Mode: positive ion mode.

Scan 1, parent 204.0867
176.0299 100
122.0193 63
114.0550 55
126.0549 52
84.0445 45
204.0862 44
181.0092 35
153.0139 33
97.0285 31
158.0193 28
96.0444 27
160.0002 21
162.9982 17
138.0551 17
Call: Composition C8H14NO5+; not identified further. Retention time: 15.9 min.

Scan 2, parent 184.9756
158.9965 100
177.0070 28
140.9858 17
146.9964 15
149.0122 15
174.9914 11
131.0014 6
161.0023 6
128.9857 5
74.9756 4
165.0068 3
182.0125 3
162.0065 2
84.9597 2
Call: Reads as metal adduct ion. Estimated probability 0.74. Retention time: 15.9 min.

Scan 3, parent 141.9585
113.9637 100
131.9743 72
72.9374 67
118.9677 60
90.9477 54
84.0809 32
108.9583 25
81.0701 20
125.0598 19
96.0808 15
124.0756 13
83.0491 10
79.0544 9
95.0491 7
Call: Reads as inorganic or metal-containing ion. Estimated probability 0.80. Retention time: 15.9 min.

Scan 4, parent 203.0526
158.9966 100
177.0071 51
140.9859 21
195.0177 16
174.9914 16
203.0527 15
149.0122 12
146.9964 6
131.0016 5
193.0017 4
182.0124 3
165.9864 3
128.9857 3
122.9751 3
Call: Ion formula probably C6H12NaO6+. The call may need more than this one scan. Some main peaks are unassigned, so the spectrum may be mixed. Retention time: 15.9 min.

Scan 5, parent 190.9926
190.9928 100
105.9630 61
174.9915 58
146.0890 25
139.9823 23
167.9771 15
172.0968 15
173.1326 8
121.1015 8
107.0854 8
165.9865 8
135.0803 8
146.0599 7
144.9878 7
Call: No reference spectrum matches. No formula scored well. Mass differences fit CH2O2 to 144.9878. Retention time: 16.0 min.

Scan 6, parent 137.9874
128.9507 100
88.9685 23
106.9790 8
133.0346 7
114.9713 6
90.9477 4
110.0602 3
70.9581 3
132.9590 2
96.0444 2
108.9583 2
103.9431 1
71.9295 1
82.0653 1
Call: Reads as inorganic or metal-containing ion. Estimated probability 0.80. Retention time: 16.0 min.

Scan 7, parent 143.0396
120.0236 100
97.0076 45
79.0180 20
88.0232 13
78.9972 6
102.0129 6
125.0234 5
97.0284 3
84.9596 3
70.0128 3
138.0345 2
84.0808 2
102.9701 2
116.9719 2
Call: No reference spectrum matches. No formula scored well. Retention time: 16.0 min.

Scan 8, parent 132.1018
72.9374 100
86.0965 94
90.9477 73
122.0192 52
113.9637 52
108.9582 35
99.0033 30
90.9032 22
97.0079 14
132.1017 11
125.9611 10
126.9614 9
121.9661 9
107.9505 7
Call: Composition C6H14NO2+; not identified further. Some main peaks are unassigned, so the spectrum may be mixed. Retention time: 16.0 min.

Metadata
Source: Solanum lycopersicum
Instrument: Q Exactive
Study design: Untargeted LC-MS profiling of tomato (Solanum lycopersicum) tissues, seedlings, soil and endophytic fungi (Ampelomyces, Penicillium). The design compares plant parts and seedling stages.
Material: Seedling
Extract: methanol-water (1:1)
Time: 2 days post planting
Method: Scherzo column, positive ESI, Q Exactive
Project: Tomato Endophyte Positive Mode
